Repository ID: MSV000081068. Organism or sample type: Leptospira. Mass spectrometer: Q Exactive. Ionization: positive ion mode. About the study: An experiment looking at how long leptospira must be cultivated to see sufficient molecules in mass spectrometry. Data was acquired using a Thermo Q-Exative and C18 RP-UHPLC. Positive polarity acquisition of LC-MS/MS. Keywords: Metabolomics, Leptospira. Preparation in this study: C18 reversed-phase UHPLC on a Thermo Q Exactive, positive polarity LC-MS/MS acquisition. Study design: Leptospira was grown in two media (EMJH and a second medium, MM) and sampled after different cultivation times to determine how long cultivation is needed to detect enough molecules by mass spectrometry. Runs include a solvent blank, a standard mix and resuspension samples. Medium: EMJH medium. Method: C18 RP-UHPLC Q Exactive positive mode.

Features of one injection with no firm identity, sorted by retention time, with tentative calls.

add_spectrum(spectrum="S1", retentionTimeS=6, precursorCharge="1+", precursor=360.1806, x=[105.0334, 149.0596, 163.0753, 164.0788], RelativeIntensity=[40, 12, 100, 10], ion=["C7H5O+", "C9H9O2+", "C10H11O2+", ""])
Annotation: [M+NH4]+ of C20H22O5; best candidate, uncertain: Di(propylene glycol) dibenzoate, CC(COCC(C)OC(=O)c1ccccc1)OC(=O)c1ccccc1.
Ranked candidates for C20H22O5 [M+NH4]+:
  Di(propylene glycol) dibenzoate, CC(COCC(C)OC(=O)c1ccccc1)OC(=O)c1ccccc1, p=0.62
  2-(2-benzoyloxypropoxy)propyl benzoate, CC(COC(=O)c1ccccc1)OCC(C)OC(=O)c1ccccc1, p=0.14
  2-(1-benzoyloxypropan-2-yloxy)propyl benzoate, CC(COC(=O)c1ccccc1)OC(C)COC(=O)c1ccccc1, p=0.06
  3-(3-benzoyloxypropoxy)propyl benzoate, O=C(OCCCOCCCOC(=O)c1ccccc1)c1ccccc1, p=0.04
  other, p=0.14

add_spectrum(spectrum="S2", retentionTimeS=8, precursorCharge="1+", precursor=194.1175, x=[58.0655, 59.0495, 89.0597, 107.0488, 128.9502, 133.0857, 135.0439, 136.0474, 138.0660, 149.0597, 170.9727, 176.9704, 194.1173], RelativeIntensity=[16, 1, 8, 2, 2, 2, 50, 3, 14, 1, 3, 2, 100], ion=["C3H8N+", "", "", "", "", "", "C8H7O2+", "", "", "", "", "", "C11H16NO2+ precursor"])
Annotation: [M]+ of C11H16NO2; best candidate, uncertain: (4-carboxyphenyl)methyl-trimethylazanium, C[N+](C)(C)Cc1ccc(C(=O)O)cc1.
Ranked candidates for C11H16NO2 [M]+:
  (4-carboxyphenyl)methyl-trimethylazanium, C[N+](C)(C)Cc1ccc(C(=O)O)cc1, p=0.54
  (3-carboxyphenyl)methyl-trimethylazanium, C[N+](C)(C)Cc1cccc(C(=O)O)c1, p=0.06
  other, p=0.40

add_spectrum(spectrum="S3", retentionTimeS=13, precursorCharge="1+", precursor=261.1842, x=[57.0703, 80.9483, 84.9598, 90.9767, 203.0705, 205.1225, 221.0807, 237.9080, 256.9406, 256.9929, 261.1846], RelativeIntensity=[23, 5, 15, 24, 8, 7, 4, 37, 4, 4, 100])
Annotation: Neutral losses: C4H8 to 205.1225. Small ions: 57.0703 C4H9+.

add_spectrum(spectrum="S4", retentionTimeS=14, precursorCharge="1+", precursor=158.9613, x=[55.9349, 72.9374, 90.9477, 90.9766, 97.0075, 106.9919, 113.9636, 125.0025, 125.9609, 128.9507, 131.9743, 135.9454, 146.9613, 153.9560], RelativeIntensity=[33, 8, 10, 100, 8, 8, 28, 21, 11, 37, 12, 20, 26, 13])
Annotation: Likely inorganic or metal-containing ion. A better scan would help confirm this.

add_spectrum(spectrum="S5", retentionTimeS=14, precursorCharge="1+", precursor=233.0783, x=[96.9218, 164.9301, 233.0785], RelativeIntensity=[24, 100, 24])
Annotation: The ion is C11H14NaO4+. This ion alone may not settle the call. Much of the strong signal is not assigned to this ion.

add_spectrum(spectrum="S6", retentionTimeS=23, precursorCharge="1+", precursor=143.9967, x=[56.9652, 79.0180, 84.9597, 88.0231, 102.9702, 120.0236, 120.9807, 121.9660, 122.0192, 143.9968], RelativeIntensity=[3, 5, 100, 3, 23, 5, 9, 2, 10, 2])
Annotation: Likely inorganic or metal-containing ion.

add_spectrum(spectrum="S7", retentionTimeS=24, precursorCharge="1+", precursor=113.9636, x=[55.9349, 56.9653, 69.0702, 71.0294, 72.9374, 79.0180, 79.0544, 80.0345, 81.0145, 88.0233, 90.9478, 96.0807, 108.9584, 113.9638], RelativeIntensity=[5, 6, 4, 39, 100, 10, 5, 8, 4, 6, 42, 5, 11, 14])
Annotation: Likely iron adduct ion: FeC2H4NO+.

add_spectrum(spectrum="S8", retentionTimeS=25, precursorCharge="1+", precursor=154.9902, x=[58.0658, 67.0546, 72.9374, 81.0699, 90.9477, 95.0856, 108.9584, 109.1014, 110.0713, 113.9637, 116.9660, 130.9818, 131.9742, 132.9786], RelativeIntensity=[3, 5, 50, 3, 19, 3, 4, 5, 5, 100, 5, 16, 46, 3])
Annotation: Likely inorganic or metal-containing ion.

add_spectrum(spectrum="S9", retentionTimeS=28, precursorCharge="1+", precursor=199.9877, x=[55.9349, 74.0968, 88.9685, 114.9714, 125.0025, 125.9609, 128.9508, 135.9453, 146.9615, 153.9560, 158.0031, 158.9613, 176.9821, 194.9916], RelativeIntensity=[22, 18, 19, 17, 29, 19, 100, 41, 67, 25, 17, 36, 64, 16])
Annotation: Likely inorganic or metal-containing ion.

add_spectrum(spectrum="S10", retentionTimeS=30, precursorCharge="1+", precursor=360.1806, x=[105.0335, 149.0600, 163.0754, 164.0795], RelativeIntensity=[40, 15, 100, 11], ion=["C7H5O+", "C9H9O2+", "C10H11O2+", ""])
Annotation: [M+NH4]+ of C20H22O5; best candidate, uncertain: Di(propylene glycol) dibenzoate, CC(COCC(C)OC(=O)c1ccccc1)OC(=O)c1ccccc1. Class: Benzene and substituted derivatives.
Ranked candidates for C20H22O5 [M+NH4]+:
  Di(propylene glycol) dibenzoate, CC(COCC(C)OC(=O)c1ccccc1)OC(=O)c1ccccc1, p=0.62
  2-(2-benzoyloxypropoxy)propyl benzoate, CC(COC(=O)c1ccccc1)OCC(C)OC(=O)c1ccccc1, p=0.14
  2-(1-benzoyloxypropan-2-yloxy)propyl benzoate, CC(COC(=O)c1ccccc1)OC(C)COC(=O)c1ccccc1, p=0.06
  3-(3-benzoyloxypropoxy)propyl benzoate, O=C(OCCCOCCCOC(=O)c1ccccc1)c1ccccc1, p=0.04
  other, p=0.14

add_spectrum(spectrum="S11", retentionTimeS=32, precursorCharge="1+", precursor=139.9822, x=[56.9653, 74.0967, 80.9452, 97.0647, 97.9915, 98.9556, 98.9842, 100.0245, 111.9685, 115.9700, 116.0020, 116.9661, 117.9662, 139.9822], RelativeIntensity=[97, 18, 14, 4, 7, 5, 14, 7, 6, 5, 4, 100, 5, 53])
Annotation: Likely inorganic or metal-containing ion.

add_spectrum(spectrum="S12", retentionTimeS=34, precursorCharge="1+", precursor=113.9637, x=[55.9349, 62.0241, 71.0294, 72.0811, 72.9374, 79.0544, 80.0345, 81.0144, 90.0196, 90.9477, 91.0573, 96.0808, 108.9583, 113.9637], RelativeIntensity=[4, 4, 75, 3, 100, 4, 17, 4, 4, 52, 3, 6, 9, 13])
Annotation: Likely iron adduct ion: FeC2H4NO+.

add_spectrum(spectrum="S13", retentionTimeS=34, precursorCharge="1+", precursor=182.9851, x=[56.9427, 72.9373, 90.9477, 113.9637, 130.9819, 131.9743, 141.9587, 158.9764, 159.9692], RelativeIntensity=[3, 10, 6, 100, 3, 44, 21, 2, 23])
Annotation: Likely inorganic or metal-containing ion.

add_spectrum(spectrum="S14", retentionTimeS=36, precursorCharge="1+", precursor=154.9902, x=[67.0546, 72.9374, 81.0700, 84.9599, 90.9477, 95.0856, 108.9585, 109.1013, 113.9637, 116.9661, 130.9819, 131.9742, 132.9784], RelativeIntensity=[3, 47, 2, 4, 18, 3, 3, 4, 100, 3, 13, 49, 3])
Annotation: Likely inorganic or metal-containing ion.

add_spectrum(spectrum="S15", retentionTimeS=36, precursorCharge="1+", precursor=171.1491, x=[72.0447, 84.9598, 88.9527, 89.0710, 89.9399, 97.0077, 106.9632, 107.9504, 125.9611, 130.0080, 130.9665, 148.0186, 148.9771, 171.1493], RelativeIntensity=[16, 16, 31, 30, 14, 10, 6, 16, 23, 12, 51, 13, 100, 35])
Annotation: Best ion formula, uncertain: C9H19N2O+. Much of the strong signal is not assigned to this ion.
